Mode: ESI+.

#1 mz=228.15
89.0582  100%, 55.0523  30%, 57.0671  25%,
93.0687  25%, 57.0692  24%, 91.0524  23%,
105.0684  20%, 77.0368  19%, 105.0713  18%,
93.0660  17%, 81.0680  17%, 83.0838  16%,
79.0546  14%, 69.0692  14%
Low-mass fragments fit 79.0546 C6H7+. tR 19.9 min.

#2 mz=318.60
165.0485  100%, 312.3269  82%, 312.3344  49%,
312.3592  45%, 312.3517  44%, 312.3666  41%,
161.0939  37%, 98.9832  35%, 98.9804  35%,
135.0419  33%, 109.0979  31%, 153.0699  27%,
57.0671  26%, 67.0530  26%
No confident match or formula. tR 19.9 min.

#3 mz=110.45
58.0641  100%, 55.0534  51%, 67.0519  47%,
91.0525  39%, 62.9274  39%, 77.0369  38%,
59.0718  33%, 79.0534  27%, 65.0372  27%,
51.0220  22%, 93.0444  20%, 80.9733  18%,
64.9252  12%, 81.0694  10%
No confident match or formula. tR 19.9 min.

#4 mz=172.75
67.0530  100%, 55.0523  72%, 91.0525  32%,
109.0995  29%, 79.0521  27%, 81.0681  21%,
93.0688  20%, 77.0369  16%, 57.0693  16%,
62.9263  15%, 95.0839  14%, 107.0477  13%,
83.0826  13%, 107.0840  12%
Not annotated. tR 19.9 min.

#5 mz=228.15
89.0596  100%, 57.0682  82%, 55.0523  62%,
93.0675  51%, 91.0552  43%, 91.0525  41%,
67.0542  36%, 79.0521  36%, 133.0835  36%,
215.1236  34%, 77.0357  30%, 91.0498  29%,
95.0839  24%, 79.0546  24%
Low-mass fragments fit 79.0546 C6H7+, 67.0542 C5H7+. tR 19.9 min.

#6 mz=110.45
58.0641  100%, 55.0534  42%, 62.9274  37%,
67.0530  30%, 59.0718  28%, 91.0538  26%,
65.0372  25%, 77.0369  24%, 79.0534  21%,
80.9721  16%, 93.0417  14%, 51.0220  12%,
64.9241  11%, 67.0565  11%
Unknown. tR 19.9 min.

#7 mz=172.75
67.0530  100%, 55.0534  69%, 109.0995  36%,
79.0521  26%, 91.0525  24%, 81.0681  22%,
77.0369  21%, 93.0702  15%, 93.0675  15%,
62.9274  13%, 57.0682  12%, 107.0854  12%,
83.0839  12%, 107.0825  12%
Unknown. tR 19.9 min.

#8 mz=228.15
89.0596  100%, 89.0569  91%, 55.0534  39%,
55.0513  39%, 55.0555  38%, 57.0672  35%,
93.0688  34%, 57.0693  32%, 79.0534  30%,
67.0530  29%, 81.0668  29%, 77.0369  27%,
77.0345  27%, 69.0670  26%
Unknown. tR 19.9 min.

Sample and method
Species named by the depositors: Water
Study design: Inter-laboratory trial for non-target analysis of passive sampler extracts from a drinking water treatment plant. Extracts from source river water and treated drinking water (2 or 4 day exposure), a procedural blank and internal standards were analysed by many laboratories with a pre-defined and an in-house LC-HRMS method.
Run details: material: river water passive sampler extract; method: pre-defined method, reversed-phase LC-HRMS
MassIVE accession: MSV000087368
